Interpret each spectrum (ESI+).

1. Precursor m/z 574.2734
105.033 255 C7H5O+
107.085 60 C8H11+
123.079 63 C8H11O+
161.095 74 C11H13O+
163.110 85 C11H15O+
173.095 109 C12H13O+
191.105 172 C12H15O2+
211.110 63 C15H15O+
225.125 111 C16H17O+
237.126 61 C17H17O+
249.162 128 C19H21+
253.120 69 C17H17O2+
255.137 60 C17H19O2+
267.173 318 C19H23O+
277.157 194 C20H21O+
285.183 161 C19H25O2+
295.168 999 C20H23O2+
296.171 216
313.178 799 C20H25O3+
314.181 185
417.205 300 C27H29O4+
418.208 84
What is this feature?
[M+NH4]+ of C34H36O7; a weak lead is Ingenol 3,20-dibenzoate, CC1=CC23C(=O)C(C=C(COC(=O)c4ccccc4)C(O)C2(O)C1OC(=O)c1ccccc1)C1C(CC3C)C1(C)C or something close to it. Elutes at 6.9 min.

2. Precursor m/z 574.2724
105.033 309 C7H5O+
107.086 64 C8H11+
123.079 62 C8H11O+
145.099 79 C11H13+
163.110 90 C11H15O+
173.095 139 C12H13O+
191.105 157 C12H15O2+
211.111 84 C15H15O+
225.127 102 C16H17O+
249.163 174 C19H21+
253.123 74 C17H17O2+
255.137 75 C17H19O2+
267.173 356 C19H23O+
268.177 69
277.157 188 C20H21O+
285.183 130 C19H25O2+
295.168 999 C20H23O2+
296.170 226
313.179 964 C20H25O3+
314.182 188
417.203 281 C27H29O4+
418.206 72
What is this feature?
[M+NH4]+ of C34H36O7; a weak lead is Ingenol 3,20-dibenzoate, CC1=CC23C(=O)C(C=C(COC(=O)c4ccccc4)C(O)C2(O)C1OC(=O)c1ccccc1)C1C(CC3C)C1(C)C or something close to it. Elutes at 6.9 min.

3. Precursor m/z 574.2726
105.034 366 C7H5O+
161.094 67 C11H13O+
163.110 84 C11H15O+
173.095 102 C12H13O+
191.105 235 C12H15O2+
199.112 63 C14H15O+
209.127 59
211.108 112
213.128 62 C15H17O+
225.126 79 C16H17O+
227.145 63 C16H19O+
249.162 179 C19H21+
255.136 71 C17H19O2+
267.173 332 C19H23O+
277.160 229 C20H21O+
285.180 144
295.168 999 C20H23O2+
296.170 233
313.178 931 C20H25O3+
314.183 151
417.203 348 C27H29O4+
418.205 92
Identity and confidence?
[M+NH4]+ of C34H36O7; a weak lead is Ingenol 3,20-dibenzoate, CC1=CC23C(=O)C(C=C(COC(=O)c4ccccc4)C(O)C2(O)C1OC(=O)c1ccccc1)C1C(CC3C)C1(C)C or something close to it. Elutes at 7.0 min.

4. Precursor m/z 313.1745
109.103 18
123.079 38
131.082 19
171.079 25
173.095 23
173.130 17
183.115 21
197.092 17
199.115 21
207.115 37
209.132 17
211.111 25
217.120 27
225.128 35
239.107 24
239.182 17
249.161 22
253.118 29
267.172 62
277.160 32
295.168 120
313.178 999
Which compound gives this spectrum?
Precursor loses CH2O2 + H2O to 249.161. Tentative formulas, best first: C15H25N2O5+ (score 0.78, explains 72%). Top candidate: [M+H]+ of C15H24N2O5. If C15H25N2O5+: fragment formulas: 295.168 C15H23N2O4+, 267.172 C14H23N2O3+, 253.118 C12H17N2O4+, 249.161 C14H21N2O2+, 207.115 C11H15N2O2+, 197.092 C9H13N2O3+, 183.115 C14H15+, 173.130 C13H17+, 173.095 C12H13O+, 171.079 C12H11O+, 131.082 C5H11N2O2+, 123.079 C8H11O+, 109.103 C8H13+. Elutes at 7.0 min.

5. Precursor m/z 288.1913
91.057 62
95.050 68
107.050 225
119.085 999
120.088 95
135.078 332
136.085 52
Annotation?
Tentative formulas, best first: C13H26N3O4+ (score 0.41, explains 86%). Elutes at 7.2 min.

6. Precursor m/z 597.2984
107.048 239 C7H7O+
145.107 68
149.093 207
157.099 65
159.114 81
161.095 69 C11H13O+
175.071 62
189.083 67
209.095 62 C15H13O+
223.109 82 C16H15O+
233.134 62 C18H17+
247.144 131
265.159 245 C19H21O+
266.152 68
270.315 147
275.141 110 C20H19O+
283.167 155 C19H23O2+
293.150 378 C20H21O2+
294.151 75
311.163 999 C20H23O3+
312.165 124
313.169 69
What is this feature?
Ion C34H45O9+, likely [M+H]+ of C34H44O9; structure open. Elutes at 7.2 min.

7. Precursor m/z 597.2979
107.049 218 C7H7O+
107.086 85 C8H11+
133.063 49 C9H9O+
145.102 56 C11H13+
149.095 148 C10H13O+
201.093 67
223.111 50 C16H15O+
233.130 87 C18H17+
235.110 52 C17H15O+
237.160 50
251.103 72 C17H15O2+
251.142 86 C18H19O+
265.158 270 C19H21O+
266.166 55
270.315 52
275.144 94 C20H19O+
283.168 213 C19H23O2+
293.152 469 C20H21O2+
311.163 999 C20H23O3+
312.164 149
313.176 58 C20H25O3+
371.181 57 C22H27O5+
What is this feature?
Ion C34H45O9+, likely [M+H]+ of C34H44O9; structure open. This scan alone may not settle the call. Elutes at 7.3 min.

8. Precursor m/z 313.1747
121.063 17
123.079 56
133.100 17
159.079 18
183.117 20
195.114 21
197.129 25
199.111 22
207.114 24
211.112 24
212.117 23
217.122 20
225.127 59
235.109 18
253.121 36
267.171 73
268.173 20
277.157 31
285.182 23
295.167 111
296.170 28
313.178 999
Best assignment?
Precursor loses CH2O2 to 267.171. Elutes at 7.3 min.

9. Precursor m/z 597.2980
107.049 287 C7H7O+
121.102 60 C9H13+
149.096 252 C10H13O+
161.095 65 C11H13O+
185.095 57 C13H13O+
195.117 85 C15H15+
207.116 57 C16H15+
223.108 73
233.126 70
237.163 70 C18H21+
247.148 147 C19H19+
249.124 58 C18H17O+
251.142 99 C18H19O+
265.157 278 C19H21O+
275.142 113 C20H19O+
283.168 172 C19H23O2+
293.152 662 C20H21O2+
294.154 81
311.162 999 C20H23O3+
312.168 190
329.170 79
353.177 81
Which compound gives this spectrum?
Ion C34H45O9+, likely [M+H]+ of C34H44O9; structure open. Elutes at 7.3 min.

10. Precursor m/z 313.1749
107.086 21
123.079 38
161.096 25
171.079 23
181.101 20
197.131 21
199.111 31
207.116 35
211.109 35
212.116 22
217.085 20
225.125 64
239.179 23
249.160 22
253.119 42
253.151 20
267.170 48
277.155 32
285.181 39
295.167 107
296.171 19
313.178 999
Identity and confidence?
Precursor loses CO to 285.181, 2 H2O to 277.155, CH2O2 to 267.170, CH2O2 + H2O to 249.160. Low-mass fragments fit 107.086 C8H11+. Tentative formulas, best first: C18H26NaO3+ (score 0.08, explains 92%). Elutes at 7.4 min.

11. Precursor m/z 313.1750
123.080 46 C8H11O+
143.085 18 C11H11+
159.079 21 C11H11O+
171.078 23 C12H11O+
171.114 19
173.095 19 C12H13O+
183.116 20 C14H15+
189.128 18 C13H17O+
197.129 21
199.108 26
207.116 29 C16H15+
211.112 29 C15H15O+
217.122 23 C14H17O2+ loss of C6H8O
225.126 49 C16H17O+ loss of C4H8O2
239.176 25
249.161 23 C19H21+ loss of CH2O2 + H2O
253.120 31 C17H17O2+ loss of C3H8O
267.172 73 C19H23O+ loss of CH2O2
277.156 31 C20H21O+ loss of 2 H2O
295.167 116 C20H23O2+ loss of H2O
296.169 20
313.178 999 C20H25O3+ (precursor)
Identity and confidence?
Tentative composition C20H25O3+. Elutes at 7.4 min.

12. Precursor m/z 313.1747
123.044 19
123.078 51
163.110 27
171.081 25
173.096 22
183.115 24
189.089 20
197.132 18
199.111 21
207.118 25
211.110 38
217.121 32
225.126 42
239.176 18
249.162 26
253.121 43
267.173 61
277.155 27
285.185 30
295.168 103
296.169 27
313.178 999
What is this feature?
Precursor loses 2 H2O to 277.155, C2H2O3 to 239.176. Elutes at 7.4 min.

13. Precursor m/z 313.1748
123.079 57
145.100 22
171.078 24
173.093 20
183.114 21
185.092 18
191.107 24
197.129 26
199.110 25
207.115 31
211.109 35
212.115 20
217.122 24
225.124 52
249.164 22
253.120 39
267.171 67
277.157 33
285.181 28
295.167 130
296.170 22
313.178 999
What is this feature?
Precursor loses CO to 285.181, CH2O2 to 267.171. Tentative formulas, best first: C15H25N2O5+ (score 0.76, explains 91%); C13H30O6P+ (score 0.18, explains 84%). Top candidate: [M+H]+ of C15H24N2O5. If C15H25N2O5+: peaks explained: 295.167 C15H23N2O4+, 285.181 C14H25N2O4+, 277.157 C15H21N2O3+, 267.171 C14H23N2O3+, 253.120 C12H17N2O4+, 225.124 C11H17N2O3+, 217.122 C14H17O2+, 211.109 C10H15N2O3+, 199.110 C14H15O+, 197.129 C10H17N2O2+, 191.107 C12H15O2+, 185.092 C8H13N2O3+, 183.114 C9H15N2O2+, 173.093 C7H13N2O3+, 171.078 C12H11O+, 145.100 C11H13+, 123.079 C8H11O+. Elutes at 7.4 min.

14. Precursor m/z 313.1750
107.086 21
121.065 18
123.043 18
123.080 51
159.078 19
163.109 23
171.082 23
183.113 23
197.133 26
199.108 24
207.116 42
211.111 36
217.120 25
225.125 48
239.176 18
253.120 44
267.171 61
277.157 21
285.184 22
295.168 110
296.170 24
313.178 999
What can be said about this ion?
Precursor loses CH2O2 to 267.171, C2H2O3 to 239.176. Low-mass fragments fit 107.086 C8H11+. Tentative formulas, best first: C18H26NaO3+ (score 0.08, explains 96%). Elutes at 7.5 min.

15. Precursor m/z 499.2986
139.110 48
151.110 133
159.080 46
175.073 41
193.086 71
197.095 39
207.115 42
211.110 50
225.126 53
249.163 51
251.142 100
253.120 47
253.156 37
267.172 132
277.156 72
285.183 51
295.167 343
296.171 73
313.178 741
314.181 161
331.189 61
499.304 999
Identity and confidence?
Tentative formulas, best first: C30H44O4P+ (score 0.60, explains 100%). Top candidate: [M+H]+ of C30H43O4P. If C30H44O4P+: fragments: 159.080 C11H11O+, 151.110 C10H15O+, 139.110 C9H15O+. Elutes at 7.5 min.

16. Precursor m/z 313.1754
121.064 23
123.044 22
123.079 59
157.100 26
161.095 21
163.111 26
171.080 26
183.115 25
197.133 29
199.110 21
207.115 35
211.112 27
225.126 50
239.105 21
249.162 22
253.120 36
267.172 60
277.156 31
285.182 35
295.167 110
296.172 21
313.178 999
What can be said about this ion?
Precursor loses H2O to 295.167, CO to 285.182, 2 H2O to 277.156, CH2O2 to 267.172. Tentative formulas, best first: C13H30O6P+ (score 0.30, explains 91%). Elutes at 7.5 min.

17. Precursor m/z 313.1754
121.064 17 C8H9O+
123.079 43 C8H11O+
161.097 16 C11H13O+
163.109 17 C11H15O+
171.080 27 C12H11O+
173.094 20
189.125 16 C13H17O+
191.105 19 C12H15O2+
197.131 19 C15H17+
207.116 21 C16H15+
209.131 21 C16H17+
211.110 29 C15H15O+
217.121 24 C14H17O2+ loss of C6H8O
225.125 42 C16H17O+ loss of C4H8O2
249.164 19 C19H21+ loss of CH2O2 + H2O
253.119 29 C17H17O2+ loss of C3H8O
267.173 66 C19H23O+ loss of CH2O2
277.155 26 C20H21O+ loss of 2 H2O
285.183 24 C19H25O2+ loss of CO
295.167 111 C20H23O2+ loss of H2O
296.173 22
313.179 999 C20H25O3+ (precursor)
Best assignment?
Tentative composition C20H25O3+. Elutes at 7.5 min.

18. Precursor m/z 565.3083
107.048 737 C7H7O+
108.053 89
119.086 144 C9H11+
149.095 504 C10H13O+
175.072 163
195.115 118 C15H15+
201.090 114 C13H13O2+
215.107 96 C14H15O2+
227.103 175
247.149 122 C19H19+
265.157 278 C19H21O+
267.140 126 C18H19O2+
283.171 179 C19H23O2+
293.152 888 C20H21O2+
294.157 156
311.161 677 C20H23O3+
312.164 179
395.180 370
396.188 119
399.213 99 C24H31O5+
563.298 999
565.300 251
Identity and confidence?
Tentative composition C34H45O7+. Elutes at 7.5 min.

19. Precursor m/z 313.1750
123.080 37 C8H11O+
157.097 18
161.095 18 C11H13O+
163.109 19
171.078 28
173.095 23 C12H13O+
183.114 22
191.105 18 C12H15O2+
199.111 25 C14H15O+
207.116 30 C16H15+
211.111 33 C15H15O+
217.120 20 C14H17O2+ loss of C6H8O
225.126 54 C16H17O+ loss of C4H8O2
239.106 18 C16H15O2+ loss of C4H10O
249.162 21 C19H21+ loss of CH2O2 + H2O
253.121 36 C17H17O2+ loss of C3H8O
267.174 63 C19H23O+ loss of CH2O2
277.157 28 C20H21O+ loss of 2 H2O
285.184 28 C19H25O2+ loss of CO
295.168 118 C20H23O2+ loss of H2O
296.171 24
313.178 999 C20H25O3+ (precursor)
Best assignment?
Tentative composition C20H25O3+. Elutes at 7.5 min.

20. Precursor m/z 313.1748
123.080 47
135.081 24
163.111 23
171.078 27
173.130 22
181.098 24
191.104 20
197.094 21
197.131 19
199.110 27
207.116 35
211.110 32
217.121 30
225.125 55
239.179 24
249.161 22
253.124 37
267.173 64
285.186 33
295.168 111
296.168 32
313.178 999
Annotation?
Tentative formulas, best first: C13H30O6P+ (score 0.16, explains 76%). Elutes at 7.5 min.

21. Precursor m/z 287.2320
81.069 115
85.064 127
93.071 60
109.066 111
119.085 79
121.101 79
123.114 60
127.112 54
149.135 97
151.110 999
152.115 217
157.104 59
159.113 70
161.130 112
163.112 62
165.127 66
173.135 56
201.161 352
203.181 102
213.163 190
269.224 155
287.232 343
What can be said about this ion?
Tentative formulas, best first: C15H31N2O3+ (score 0.59, explains 66%). Top candidate: [M+H]+ of C15H30N2O3. If C15H31N2O3+: peaks explained: 269.224 C15H29N2O2+, 161.130 C7H17N2O2+, 159.113 C7H15N2O2+, 151.110 C10H15O+, 127.112 C8H15O+, 121.101 C9H13+, 119.085 C9H11+, 109.066 C7H9O+, 93.071 C7H9+, 85.064 C5H9O+, 81.069 C6H9+. Elutes at 7.7 min.

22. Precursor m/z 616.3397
149.095 64 C10H13O+
151.110 265 C10H15O+
161.094 64 C11H13O+
185.095 68 C13H13O+
189.088 61
195.114 60
223.109 77 C16H15O+
237.163 115 C18H21+
247.147 110 C19H19+
251.105 64 C17H15O2+
265.156 291 C19H21O+
275.139 117 C20H19O+
283.165 195
293.151 632 C20H21O2+
294.156 130
311.162 999 C20H23O3+
312.165 316
313.170 62
329.171 59 C20H25O4+
353.166 104
355.165 80
371.180 131
Identity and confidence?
Ion C34H50NO9+, likely [M+NH4]+ of C34H46O9; structure open. This scan alone may not settle the call. Elutes at 7.8 min.

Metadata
Organism or sample type: Euphorbia lathyris
Mass spectrometer: Maxis II q-TOF
Preparation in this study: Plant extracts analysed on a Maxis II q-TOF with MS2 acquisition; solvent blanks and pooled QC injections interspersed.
Material: stem
Study: Various plant parts
MassIVE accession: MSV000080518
